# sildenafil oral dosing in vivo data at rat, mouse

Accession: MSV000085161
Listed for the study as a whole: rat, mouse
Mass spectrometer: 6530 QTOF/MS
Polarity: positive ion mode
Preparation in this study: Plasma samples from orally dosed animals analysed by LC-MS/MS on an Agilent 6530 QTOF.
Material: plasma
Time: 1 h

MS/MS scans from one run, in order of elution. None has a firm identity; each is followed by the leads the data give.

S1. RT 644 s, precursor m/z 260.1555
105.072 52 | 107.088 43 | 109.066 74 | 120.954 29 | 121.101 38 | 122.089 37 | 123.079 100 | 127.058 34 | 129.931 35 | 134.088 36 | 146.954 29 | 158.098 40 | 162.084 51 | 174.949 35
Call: No confident match or formula.

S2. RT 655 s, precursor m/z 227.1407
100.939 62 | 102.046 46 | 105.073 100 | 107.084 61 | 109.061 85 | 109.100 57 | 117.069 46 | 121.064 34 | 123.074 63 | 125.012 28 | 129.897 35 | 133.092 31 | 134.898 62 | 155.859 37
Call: No confident match or formula.

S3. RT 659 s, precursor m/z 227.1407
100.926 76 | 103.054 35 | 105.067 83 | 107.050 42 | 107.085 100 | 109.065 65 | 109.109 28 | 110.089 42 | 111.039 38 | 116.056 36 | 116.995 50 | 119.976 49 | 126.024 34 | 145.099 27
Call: Fragments with one fitting formula: 109.065 C7H9O+, 107.085 C8H11+, 107.050 C7H7O+, 103.054 C8H7+.

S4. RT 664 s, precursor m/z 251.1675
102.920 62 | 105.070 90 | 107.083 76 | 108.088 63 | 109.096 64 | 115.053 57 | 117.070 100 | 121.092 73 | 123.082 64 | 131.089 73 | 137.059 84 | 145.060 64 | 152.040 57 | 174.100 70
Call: Formula candidates: C12H27O3S+, score 0.08.

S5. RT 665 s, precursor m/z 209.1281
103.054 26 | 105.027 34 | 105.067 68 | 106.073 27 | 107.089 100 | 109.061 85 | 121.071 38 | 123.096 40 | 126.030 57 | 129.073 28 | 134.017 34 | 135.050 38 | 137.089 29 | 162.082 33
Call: The ion at 105.067 would be the monomer if this is a proton-bound dimer. Fragments with one fitting formula: 103.054 C8H7+.

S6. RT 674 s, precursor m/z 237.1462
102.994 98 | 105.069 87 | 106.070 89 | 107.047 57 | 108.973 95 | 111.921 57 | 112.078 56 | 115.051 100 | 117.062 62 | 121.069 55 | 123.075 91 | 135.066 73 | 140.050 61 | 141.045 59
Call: Ion formula probably C12H22NaO3+. This ion alone may not settle the call. Much of the strong signal is not assigned to this ion.

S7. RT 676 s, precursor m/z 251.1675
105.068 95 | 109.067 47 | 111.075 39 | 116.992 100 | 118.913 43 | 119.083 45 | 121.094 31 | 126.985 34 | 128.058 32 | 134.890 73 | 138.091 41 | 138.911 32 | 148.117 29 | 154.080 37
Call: No confident match or formula.

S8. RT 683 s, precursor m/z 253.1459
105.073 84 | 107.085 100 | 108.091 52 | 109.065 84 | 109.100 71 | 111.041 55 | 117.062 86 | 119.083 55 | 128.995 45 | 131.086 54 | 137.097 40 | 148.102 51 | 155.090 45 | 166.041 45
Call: Fragments with one fitting formula: 131.086 C10H11+, 109.065 C7H9O+, 107.085 C8H11+.

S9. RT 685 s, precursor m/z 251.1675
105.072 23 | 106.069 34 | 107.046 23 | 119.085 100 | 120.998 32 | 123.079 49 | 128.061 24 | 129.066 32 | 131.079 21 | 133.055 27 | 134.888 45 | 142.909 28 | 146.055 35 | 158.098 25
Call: No confident match or formula.

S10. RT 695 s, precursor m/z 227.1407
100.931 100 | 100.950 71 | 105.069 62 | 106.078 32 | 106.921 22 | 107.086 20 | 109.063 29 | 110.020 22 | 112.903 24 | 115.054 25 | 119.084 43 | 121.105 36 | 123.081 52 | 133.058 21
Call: Fragments with one fitting formula: 115.054 C9H7+, 107.086 C8H11+.

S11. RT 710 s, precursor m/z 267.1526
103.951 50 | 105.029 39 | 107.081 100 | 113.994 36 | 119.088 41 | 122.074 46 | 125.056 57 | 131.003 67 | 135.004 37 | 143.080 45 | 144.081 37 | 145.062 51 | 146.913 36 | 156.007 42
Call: Fragments with one fitting formula: 107.081 C3H11N2O2+.

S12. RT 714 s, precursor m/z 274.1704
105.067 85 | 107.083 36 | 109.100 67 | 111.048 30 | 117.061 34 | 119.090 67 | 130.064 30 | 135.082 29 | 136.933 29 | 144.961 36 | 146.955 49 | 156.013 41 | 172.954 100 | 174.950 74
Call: Not annotated.

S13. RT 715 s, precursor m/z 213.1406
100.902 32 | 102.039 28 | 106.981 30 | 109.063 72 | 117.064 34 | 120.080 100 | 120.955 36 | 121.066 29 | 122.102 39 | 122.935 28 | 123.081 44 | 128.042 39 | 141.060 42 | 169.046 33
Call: Unassigned.

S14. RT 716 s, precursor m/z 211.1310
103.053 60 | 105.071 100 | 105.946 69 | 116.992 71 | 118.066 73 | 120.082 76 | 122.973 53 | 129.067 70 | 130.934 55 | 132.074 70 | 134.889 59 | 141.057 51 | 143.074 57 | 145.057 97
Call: Not annotated.

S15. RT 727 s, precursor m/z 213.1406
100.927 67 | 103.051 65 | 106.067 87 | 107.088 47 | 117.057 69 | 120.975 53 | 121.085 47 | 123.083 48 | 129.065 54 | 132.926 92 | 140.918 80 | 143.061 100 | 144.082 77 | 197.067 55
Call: Fragments with one fitting formula: 143.061 C9H7N2+.

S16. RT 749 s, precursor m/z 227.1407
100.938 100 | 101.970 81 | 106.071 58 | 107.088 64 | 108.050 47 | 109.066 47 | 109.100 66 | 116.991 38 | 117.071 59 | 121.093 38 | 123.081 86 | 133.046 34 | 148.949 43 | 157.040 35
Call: Not annotated.

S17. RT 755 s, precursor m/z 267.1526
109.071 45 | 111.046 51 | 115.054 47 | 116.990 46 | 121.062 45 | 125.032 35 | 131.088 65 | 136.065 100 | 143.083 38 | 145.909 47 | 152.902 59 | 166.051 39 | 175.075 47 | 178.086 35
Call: No annotation.

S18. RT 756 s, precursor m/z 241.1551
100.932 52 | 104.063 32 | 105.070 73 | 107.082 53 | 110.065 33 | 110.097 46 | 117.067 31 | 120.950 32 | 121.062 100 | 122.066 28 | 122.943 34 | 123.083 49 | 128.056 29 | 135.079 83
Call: Ion formula probably C12H21N2O3+. Much of the strong signal is not assigned to this ion.

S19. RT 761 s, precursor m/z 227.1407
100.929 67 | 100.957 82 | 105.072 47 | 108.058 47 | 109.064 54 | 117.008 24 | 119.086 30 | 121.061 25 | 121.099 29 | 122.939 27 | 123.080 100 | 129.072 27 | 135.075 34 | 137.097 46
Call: Fragments with one fitting formula: 119.086 C9H11+.

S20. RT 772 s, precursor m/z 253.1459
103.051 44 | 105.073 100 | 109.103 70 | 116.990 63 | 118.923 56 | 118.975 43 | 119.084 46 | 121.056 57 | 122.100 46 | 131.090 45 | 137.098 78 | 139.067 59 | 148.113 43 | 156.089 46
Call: Fragments with one fitting formula: 148.113 C10H14N+.

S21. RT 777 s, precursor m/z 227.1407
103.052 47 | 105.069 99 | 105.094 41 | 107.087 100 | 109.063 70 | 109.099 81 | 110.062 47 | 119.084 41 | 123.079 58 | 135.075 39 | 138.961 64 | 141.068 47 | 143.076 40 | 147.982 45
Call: Not annotated.

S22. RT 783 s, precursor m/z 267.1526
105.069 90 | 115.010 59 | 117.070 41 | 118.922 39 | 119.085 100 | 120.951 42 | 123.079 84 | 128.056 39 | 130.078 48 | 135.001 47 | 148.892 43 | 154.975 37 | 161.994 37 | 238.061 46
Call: Fragments with one fitting formula: 119.085 C9H11+, 117.070 C9H9+, 105.069 C8H9+.

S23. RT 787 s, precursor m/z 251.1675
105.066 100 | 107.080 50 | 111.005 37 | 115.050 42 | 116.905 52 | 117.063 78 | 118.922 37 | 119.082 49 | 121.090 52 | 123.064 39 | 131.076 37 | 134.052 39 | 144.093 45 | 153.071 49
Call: Unassigned.

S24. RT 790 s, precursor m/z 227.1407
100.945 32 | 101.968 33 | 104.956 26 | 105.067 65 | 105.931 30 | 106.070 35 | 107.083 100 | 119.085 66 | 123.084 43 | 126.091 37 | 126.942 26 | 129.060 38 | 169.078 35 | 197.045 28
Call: Fragments with one fitting formula: 119.085 C9H11+.

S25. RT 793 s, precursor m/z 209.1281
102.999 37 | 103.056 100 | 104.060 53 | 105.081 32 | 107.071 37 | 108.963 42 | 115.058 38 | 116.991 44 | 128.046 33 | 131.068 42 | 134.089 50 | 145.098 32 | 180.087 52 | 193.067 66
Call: Ion formula probably C11H17N2O2+. This scan alone may not settle the call. Much of the strong signal is not assigned to this ion.

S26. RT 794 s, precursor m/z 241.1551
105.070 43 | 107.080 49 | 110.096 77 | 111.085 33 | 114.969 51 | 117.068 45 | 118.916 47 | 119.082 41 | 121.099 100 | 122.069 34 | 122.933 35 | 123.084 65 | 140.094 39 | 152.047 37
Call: Fragments with one fitting formula: 105.070 C8H9+.

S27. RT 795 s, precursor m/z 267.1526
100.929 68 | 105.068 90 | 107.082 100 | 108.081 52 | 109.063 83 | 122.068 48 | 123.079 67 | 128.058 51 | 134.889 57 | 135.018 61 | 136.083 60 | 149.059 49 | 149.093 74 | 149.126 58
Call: Fragments with one fitting formula: 108.081 C7H10N+.

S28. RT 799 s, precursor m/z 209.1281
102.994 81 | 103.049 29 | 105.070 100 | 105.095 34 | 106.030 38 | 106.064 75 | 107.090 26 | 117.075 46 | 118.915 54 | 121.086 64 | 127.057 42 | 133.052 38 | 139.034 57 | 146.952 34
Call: Ion formula probably C11H17N2O2+. Much of the strong signal is not assigned to this ion.

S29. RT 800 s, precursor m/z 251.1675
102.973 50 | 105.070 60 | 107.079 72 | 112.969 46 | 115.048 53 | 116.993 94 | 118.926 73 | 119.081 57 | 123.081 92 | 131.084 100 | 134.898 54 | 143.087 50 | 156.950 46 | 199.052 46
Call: No confident match or formula.
